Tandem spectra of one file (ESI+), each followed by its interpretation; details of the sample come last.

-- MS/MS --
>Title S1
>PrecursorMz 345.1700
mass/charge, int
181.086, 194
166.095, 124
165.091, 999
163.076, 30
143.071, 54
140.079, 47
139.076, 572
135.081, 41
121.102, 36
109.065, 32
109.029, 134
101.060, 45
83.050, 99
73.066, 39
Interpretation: C20H25O5+; most likely C20H24O5 as [M+H]+. No structure assigned. Estimated probability 0.86. It comes off at 9.9 min.
Fragment ions: 83.050 C5H7O+ | 101.060 C5H9O2+ | 109.029 C6H5O2+ | 135.081 C9H11O+ | 139.076 C8H11O2+ | 165.091 C10H13O2+ | 181.086 C10H13O3+

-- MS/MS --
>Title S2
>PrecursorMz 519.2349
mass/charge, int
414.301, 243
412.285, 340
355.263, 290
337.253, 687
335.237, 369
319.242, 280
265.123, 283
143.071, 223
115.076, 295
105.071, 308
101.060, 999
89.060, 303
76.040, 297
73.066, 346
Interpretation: Low-mass fragments fit 105.071 C8H9+, 101.060 C5H9O2+, 89.060 C4H9O2+, 76.040 C2H6NO2+, 73.066 C4H9O+. It comes off at 10.1 min.

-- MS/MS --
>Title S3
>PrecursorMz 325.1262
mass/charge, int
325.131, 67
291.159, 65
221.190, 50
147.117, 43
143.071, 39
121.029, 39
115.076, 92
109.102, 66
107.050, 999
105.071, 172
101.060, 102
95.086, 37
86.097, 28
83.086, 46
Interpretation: C14H22NaO7+; most likely C14H22O7 as [M+Na]+. No structure assigned. A better scan would help confirm this. Estimated probability 0.82. It comes off at 10.0 min.
Fragment ions: 83.086 C6H11+ | 101.060 C5H9O2+ | 105.071 C8H9+ | 107.050 C7H7O+ | 109.102 C8H13+ | 115.076 C6H11O2+ | 147.117 C11H15+

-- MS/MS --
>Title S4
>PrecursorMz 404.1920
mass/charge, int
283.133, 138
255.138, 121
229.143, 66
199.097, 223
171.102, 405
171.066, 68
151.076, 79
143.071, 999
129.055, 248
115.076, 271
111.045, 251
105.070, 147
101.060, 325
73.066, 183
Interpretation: Formula candidates: C18H30NO9+, score 0.67. Assuming C18H30NO9+: assigned ions: 255.138 C17H19O2+, 229.143 C12H21O4+, 199.097 C10H15O4+, 171.102 C9H15O3+, 171.066 C8H11O4+, 151.076 C9H11O2+, 129.055 C6H9O3+, 115.076 C6H11O2+, 111.045 C6H7O2+, 105.070 C8H9+, 101.060 C5H9O2+, 73.066 C4H9O+. It comes off at 10.1 min.

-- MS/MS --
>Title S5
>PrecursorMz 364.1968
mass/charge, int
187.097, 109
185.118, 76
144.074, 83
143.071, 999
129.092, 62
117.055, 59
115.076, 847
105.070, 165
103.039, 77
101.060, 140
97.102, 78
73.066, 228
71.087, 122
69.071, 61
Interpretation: C16H30NO8+; most likely C16H26O8 as [M+NH4]+. No structure assigned. Estimated probability 0.78. It comes off at 10.0 min.
Fragment ions: 69.071 C5H9+ | 71.087 C5H11+ | 73.066 C4H9O+ | 97.102 C7H13+ | 101.060 C5H9O2+ | 103.039 C4H7O3+ | 105.070 C8H9+ | 115.076 C6H11O2+ | 117.055 C5H9O3+ | 129.092 C7H13O2+ | 185.118 C10H17O3+ | 187.097 C9H15O4+

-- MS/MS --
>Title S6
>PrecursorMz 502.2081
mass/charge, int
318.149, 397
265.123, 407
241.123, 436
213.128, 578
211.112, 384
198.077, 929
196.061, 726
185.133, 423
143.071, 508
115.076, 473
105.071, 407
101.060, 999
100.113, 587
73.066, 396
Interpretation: C26H32NO9+; most likely C26H31NO9 as [M+H]+. No structure assigned. A better scan would help confirm this. Estimated probability 0.89. It comes off at 9.9 min.
Fragment ions: 73.066 C4H9O+ | 100.113 C6H14N+ | 101.060 C5H9O2+ | 105.071 C8H9+ | 115.076 C6H11O2+ | 185.133 C14H17+ | 196.061 C9H10NO4+ | 198.077 C9H12NO4+ | 211.112 C15H15O+ | 213.128 C15H17O+ | 241.123 C16H17O2+ | 265.123 C18H17O2+ | 318.149 C21H20NO2+

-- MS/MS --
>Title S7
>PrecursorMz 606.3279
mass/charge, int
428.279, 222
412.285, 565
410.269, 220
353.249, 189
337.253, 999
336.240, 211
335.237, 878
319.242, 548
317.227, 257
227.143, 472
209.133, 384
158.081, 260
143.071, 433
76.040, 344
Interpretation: Best ion formula, uncertain: C32H48NO10+. Estimated probability 0.52. It comes off at 10.0 min.
Fragment ions: 76.040 C2H6NO2+ | 158.081 C7H12NO3+ | 209.133 C16H17+ | 227.143 C16H19O+ | 317.227 C24H29+ | 319.242 C24H31+ | 335.237 C24H31O+ | 337.253 C24H33O+ | 353.249 C24H33O2+ | 410.269 C26H36NO3+ | 412.285 C26H38NO3+

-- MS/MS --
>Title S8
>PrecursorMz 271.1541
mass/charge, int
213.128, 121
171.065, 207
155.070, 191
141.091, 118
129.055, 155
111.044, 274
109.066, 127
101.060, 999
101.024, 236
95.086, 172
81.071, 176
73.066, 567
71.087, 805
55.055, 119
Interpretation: Best ion formula, uncertain: C14H23O5+. Estimated probability 0.88. It comes off at 9.9 min.
Fragment ions: 55.055 C4H7+ | 71.087 C5H11+ | 73.066 C4H9O+ | 81.071 C6H9+ | 95.086 C7H11+ | 101.024 C4H5O3+ | 101.060 C5H9O2+ | 109.066 C7H9O+ | 111.044 C6H7O2+ | 129.055 C6H9O3+ | 141.091 C8H13O2+ | 155.070 C8H11O3+ | 171.065 C8H11O4+

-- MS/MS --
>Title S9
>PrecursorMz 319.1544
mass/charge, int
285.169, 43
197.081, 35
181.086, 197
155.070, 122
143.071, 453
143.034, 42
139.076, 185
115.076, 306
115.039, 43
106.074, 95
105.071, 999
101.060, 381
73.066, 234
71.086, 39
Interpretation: Formula candidates: C18H23O5+, score 0.81. Top candidate: [M+H]+ of C18H22O5. Assuming C18H23O5+: assigned ions: 181.086 C10H13O3+, 155.070 C8H11O3+, 143.034 C6H7O4+, 139.076 C8H11O2+, 115.076 C6H11O2+, 115.039 C5H7O3+, 105.071 C8H9+, 101.060 C5H9O2+, 73.066 C4H9O+. It comes off at 10.0 min.

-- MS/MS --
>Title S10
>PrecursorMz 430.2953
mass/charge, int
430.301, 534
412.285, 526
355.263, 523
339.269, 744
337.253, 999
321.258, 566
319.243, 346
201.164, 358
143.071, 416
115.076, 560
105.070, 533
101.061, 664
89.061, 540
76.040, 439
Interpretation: Precursor loses C2H5NO2 to 355.263. Low-mass fragments fit 105.070 C8H9+, 101.061 C5H9O2+, 89.061 C4H9O2+, 76.040 C2H6NO2+. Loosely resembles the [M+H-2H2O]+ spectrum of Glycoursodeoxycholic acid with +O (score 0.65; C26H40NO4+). It comes off at 10.0 min.

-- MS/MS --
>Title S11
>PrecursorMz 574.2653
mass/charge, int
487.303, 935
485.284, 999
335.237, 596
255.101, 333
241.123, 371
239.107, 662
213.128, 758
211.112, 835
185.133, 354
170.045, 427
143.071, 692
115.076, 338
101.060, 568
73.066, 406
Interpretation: C30H40NO10+; most likely C30H39NO10 as [M+H]+. No structure assigned. Estimated probability 0.82. It comes off at 10.1 min.
Fragment ions: 73.066 C4H9O+ | 101.060 C5H9O2+ | 115.076 C6H11O2+ | 170.045 C7H8NO4+ | 185.133 C14H17+ | 211.112 C15H15O+ | 213.128 C15H17O+ | 239.107 C16H15O2+ | 241.123 C16H17O2+ | 335.237 C24H31O+

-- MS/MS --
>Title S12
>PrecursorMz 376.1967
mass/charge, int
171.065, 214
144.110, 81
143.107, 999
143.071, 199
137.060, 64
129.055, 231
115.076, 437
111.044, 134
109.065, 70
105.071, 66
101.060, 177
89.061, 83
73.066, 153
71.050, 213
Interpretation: Best ion formula, uncertain: C17H30NO8+. Estimated probability 0.84. It comes off at 9.9 min.
Fragment ions: 71.050 C4H7O+ | 73.066 C4H9O+ | 89.061 C4H9O2+ | 101.060 C5H9O2+ | 105.071 C8H9+ | 109.065 C7H9O+ | 111.044 C6H7O2+ | 115.076 C6H11O2+ | 129.055 C6H9O3+ | 137.060 C8H9O2+ | 143.107 C8H15O2+ | 171.065 C8H11O4+

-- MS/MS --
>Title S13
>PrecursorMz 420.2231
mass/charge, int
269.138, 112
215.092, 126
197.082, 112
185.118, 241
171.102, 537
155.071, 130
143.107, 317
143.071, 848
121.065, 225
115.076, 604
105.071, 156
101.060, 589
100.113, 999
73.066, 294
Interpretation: Best ion formula, uncertain: C19H34NO9+. Estimated probability 0.56. It comes off at 10.1 min.
Fragment ions: 73.066 C4H9O+ | 100.113 C6H14N+ | 101.060 C5H9O2+ | 105.071 C8H9+ | 115.076 C6H11O2+ | 121.065 C8H9O+ | 143.107 C8H15O2+ | 155.071 C8H11O3+ | 171.102 C9H15O3+ | 185.118 C10H17O3+ | 197.082 C10H13O4+ | 215.092 C10H15O5+ | 269.138 C14H21O5+

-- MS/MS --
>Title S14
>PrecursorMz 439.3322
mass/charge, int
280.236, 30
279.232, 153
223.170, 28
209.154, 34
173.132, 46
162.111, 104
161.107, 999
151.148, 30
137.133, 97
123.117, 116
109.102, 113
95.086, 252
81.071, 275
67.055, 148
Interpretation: Best ion formula, uncertain: C28H43N2O2+. Estimated probability 0.50. It comes off at 10.1 min.
Fragment ions: 67.055 C5H7+ | 81.071 C6H9+ | 95.086 C7H11+ | 109.102 C8H13+ | 123.117 C9H15+ | 137.133 C10H17+ | 161.107 C10H13N2+ | 173.132 C13H17+ | 279.232 C18H31O2+

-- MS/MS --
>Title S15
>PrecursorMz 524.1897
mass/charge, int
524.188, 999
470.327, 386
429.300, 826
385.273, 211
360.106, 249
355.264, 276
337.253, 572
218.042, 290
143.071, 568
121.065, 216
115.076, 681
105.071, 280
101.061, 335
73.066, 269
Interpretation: Best ion formula, uncertain: C26H31NNaO9+. This ion alone may not settle the call. Estimated probability 0.71. It comes off at 10.1 min.
Fragment ions: 73.066 C4H9O+ | 101.061 C5H9O2+ | 105.071 C8H9+ | 115.076 C6H11O2+ | 121.065 C8H9O+ | 218.042 C9H9NNaO4+ | 360.106 C16H19NNaO7+ | 524.188 C26H31NNaO9+ (precursor)

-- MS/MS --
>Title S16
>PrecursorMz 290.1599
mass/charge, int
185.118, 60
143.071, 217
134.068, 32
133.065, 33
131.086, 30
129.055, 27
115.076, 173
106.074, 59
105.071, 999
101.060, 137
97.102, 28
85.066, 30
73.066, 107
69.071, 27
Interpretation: C13H24NO6+; most likely C13H20O6 as [M+NH4]+. No structure assigned. Estimated probability 0.84. It comes off at 10.1 min.
Fragment ions: 73.066 C4H9O+ | 101.060 C5H9O2+ | 105.071 C8H9+ | 115.076 C6H11O2+ | 185.118 C10H17O3+

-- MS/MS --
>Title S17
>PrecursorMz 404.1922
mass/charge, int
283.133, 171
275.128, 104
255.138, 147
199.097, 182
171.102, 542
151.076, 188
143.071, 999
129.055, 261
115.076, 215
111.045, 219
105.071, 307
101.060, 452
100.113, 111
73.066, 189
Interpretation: Formula candidates: C18H30NO9+, score 0.64. Assuming C18H30NO9+: fragments: 275.128 C16H19O4+, 255.138 C17H19O2+, 199.097 C10H15O4+, 171.102 C9H15O3+, 151.076 C9H11O2+, 129.055 C6H9O3+, 115.076 C6H11O2+, 111.045 C6H7O2+, 105.071 C8H9+, 101.060 C5H9O2+, 73.066 C4H9O+. It comes off at 10.0 min.

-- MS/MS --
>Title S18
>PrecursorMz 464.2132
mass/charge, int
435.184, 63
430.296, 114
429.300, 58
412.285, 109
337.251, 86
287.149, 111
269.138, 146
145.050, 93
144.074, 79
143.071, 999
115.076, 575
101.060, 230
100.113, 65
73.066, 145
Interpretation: Low-mass fragments fit 101.060 C5H9O2+, 100.113 C6H14N+, 73.066 C4H9O+. Formula candidates: C20H34NO11+, score 0.45. It comes off at 10.0 min.

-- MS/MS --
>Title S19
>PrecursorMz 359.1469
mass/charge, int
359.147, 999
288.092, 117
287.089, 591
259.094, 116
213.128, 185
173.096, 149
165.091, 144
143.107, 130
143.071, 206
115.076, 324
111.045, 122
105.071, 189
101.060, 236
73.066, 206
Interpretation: Best ion formula, uncertain: C18H24NaO6+. This ion alone may not settle the call. Estimated probability 0.82. It comes off at 9.9 min.
Fragment ions: 73.066 C4H9O+ | 101.060 C5H9O2+ | 105.071 C8H9+ | 111.045 C6H7O2+ | 115.076 C6H11O2+ | 143.107 C8H15O2+ | 165.091 C10H13O2+ | 173.096 C12H13O+ | 213.128 C15H17O+ | 259.094 C13H16NaO4+ | 287.089 C14H16NaO5+ | 359.147 C18H24NaO6+ (precursor)

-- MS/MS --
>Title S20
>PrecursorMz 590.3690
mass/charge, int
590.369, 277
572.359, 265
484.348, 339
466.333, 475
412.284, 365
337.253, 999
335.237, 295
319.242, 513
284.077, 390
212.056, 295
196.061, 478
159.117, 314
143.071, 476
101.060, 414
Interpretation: C33H52NO8+; most likely C33H51NO8 as [M+H]+. No structure assigned. Estimated probability 0.85. It comes off at 10.0 min.
Fragment ions: 101.060 C5H9O2+ | 159.117 C12H15+ | 196.061 C9H10NO4+ | 212.056 C9H10NO5+ | 284.077 C12H14NO7+ | 319.242 C24H31+ | 335.237 C24H31O+ | 337.253 C24H33O+ | 466.333 C30H44NO3+ | 572.359 C33H50NO7+ | 590.369 C33H52NO8+ (precursor)

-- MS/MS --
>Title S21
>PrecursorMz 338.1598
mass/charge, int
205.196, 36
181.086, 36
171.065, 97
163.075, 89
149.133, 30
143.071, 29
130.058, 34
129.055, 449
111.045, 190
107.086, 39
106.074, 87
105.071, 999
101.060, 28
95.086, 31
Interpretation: C17H24NO6+; most likely C17H20O6 as [M+NH4]+. No structure assigned. Estimated probability 0.83. It comes off at 10.1 min.
Fragment ions: 105.071 C8H9+ | 111.045 C6H7O2+ | 129.055 C6H9O3+ | 163.075 C10H11O2+ | 171.065 C8H11O4+

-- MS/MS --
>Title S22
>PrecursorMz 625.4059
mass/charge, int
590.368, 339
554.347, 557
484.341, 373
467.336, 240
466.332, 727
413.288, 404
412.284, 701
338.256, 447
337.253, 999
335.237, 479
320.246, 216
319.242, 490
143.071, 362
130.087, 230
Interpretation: C33H57N2O9+; most likely C33H53NO9 as [M+NH4]+. No structure assigned. Estimated probability 0.73. It comes off at 10.0 min.
Fragment ions: 130.087 C6H12NO2+ | 319.242 C24H31+ | 335.237 C24H31O+ | 337.253 C24H33O+ | 412.284 C23H40O6+• | 413.288 C18H41N2O8+ | 466.332 C30H44NO3+ | 590.368 C33H52NO8+

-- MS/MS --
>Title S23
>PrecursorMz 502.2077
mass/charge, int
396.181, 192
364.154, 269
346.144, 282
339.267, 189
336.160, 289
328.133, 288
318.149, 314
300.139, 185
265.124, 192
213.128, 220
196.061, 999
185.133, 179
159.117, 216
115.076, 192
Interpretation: Best ion formula, uncertain: C26H32NO9+. Estimated probability 0.56. It comes off at 10.1 min.
Fragment ions: 115.076 C6H11O2+ | 159.117 C12H15+ | 185.133 C14H17+ | 196.061 C9H10NO4+ | 213.128 C15H17O+ | 265.124 C18H17O2+ | 318.149 C21H20NO2+ | 328.133 C19H20O5+• | 336.160 C21H22NO3+ | 346.144 C19H22O6+• | 364.154 C22H22NO4+ | 396.181 C23H26NO5+

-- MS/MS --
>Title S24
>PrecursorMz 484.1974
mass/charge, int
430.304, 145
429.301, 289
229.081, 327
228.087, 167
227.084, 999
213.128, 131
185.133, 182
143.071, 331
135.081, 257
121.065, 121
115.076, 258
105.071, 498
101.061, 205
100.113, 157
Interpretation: C26H30NO8+; most likely C26H29NO8 as [M+H]+. No structure assigned. Estimated probability 0.75. It comes off at 10.1 min.
Fragment ions: 100.113 C6H14N+ | 101.061 C5H9O2+ | 105.071 C8H9+ | 115.076 C6H11O2+ | 121.065 C8H9O+ | 135.081 C9H11O+ | 185.133 C14H17+ | 213.128 C15H17O+

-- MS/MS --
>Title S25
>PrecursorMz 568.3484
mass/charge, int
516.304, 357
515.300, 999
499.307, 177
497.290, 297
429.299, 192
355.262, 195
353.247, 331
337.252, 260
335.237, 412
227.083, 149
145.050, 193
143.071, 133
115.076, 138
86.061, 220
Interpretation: Best ion formula, uncertain: C30H50NO9+. Estimated probability 0.72. It comes off at 10.0 min.
Fragment ions: 115.076 C6H11O2+ | 145.050 C6H9O4+ | 429.299 C27H41O4+ | 497.290 C30H41O6+ | 515.300 C30H43O7+

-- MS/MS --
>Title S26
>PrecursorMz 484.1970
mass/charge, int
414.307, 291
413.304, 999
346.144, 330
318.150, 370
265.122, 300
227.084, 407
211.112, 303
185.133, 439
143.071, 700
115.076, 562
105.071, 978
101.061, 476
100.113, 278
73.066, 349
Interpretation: C26H30NO8+; most likely C26H29NO8 as [M+H]+. No structure assigned. A better scan would help confirm this. Estimated probability 0.81. It comes off at 10.0 min.
Fragment ions: 73.066 C4H9O+ | 100.113 C6H14N+ | 101.061 C5H9O2+ | 105.071 C8H9+ | 115.076 C6H11O2+ | 185.133 C14H17+ | 211.112 C15H15O+ | 265.122 C18H17O2+ | 318.150 C21H20NO2+ | 346.144 C22H20NO3+

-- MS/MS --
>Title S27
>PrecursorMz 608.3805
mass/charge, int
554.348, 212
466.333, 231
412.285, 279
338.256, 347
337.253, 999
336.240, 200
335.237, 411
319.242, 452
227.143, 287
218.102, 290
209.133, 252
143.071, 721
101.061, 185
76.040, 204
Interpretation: C33H54NO9+; most likely C33H53NO9 as [M+H]+. No structure assigned. A better scan would help confirm this. Estimated probability 0.75. It comes off at 10.0 min.
Fragment ions: 76.040 C2H6NO2+ | 101.061 C5H9O2+ | 209.133 C16H17+ | 218.102 C9H16NO5+ | 227.143 C16H19O+ | 319.242 C24H31+ | 337.253 C24H33O+ | 412.285 C26H38NO3+ | 466.333 C30H44NO3+

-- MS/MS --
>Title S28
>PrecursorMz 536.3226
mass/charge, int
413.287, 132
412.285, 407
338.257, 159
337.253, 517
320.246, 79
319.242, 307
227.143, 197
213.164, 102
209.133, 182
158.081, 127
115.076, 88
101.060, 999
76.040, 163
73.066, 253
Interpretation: Low-mass fragments fit 101.060 C5H9O2+, 76.040 C2H6NO2+, 73.066 C4H9O+. It comes off at 10.0 min.

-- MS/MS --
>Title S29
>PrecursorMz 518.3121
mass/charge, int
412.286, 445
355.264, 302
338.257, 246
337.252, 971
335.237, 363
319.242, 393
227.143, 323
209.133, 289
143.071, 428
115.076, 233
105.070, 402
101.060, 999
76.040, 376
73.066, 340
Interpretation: Formula candidates: C29H44NO7+, score 0.50. Assuming C29H44NO7+: fragments: 412.286 C26H38NO3+, 355.264 C24H35O2+, 337.252 C24H33O+, 335.237 C24H31O+, 319.242 C24H31+, 227.143 C16H19O+, 209.133 C16H17+, 115.076 C6H11O2+, 105.070 C8H9+, 101.060 C5H9O2+, 73.066 C4H9O+. It comes off at 10.0 min.

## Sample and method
Sample origin: Fusarium fujikuroi
Mass spectrometer: Q Exactive
Sample: treatment: conditioned medium of R. solanacearum ΔrmyA mutant (no ralsolamycin); medium: high-nitrogen ICI medium (60 mM NH4NO3); material: culture extract
Data set: Fusarium
